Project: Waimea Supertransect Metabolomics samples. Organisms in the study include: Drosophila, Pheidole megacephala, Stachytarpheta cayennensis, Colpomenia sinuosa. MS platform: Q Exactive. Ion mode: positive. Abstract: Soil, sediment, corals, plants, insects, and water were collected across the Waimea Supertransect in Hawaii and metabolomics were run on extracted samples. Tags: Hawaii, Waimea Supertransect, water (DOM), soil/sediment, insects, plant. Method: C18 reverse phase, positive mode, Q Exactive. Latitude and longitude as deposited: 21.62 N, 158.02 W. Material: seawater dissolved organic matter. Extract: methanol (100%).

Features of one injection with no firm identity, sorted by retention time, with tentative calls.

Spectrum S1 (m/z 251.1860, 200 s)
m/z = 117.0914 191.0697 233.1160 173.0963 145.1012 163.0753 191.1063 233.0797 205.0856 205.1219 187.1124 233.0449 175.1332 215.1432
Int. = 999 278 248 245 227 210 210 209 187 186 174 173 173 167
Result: Composition C12H27O5+; not identified further. This scan alone may not settle the call. Much of the strong signal is not assigned to this ion.

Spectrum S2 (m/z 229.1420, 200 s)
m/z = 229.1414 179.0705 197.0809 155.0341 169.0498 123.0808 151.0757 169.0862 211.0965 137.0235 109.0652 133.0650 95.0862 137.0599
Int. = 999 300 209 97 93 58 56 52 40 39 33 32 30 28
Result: Ion formula probably C10H22NaO4+. This ion alone may not settle the call.

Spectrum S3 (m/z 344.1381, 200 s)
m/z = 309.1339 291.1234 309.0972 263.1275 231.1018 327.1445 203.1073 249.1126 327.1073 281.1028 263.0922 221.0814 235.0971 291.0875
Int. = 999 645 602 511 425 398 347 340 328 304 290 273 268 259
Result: Reads as metal adduct ion. (p = 0.56)
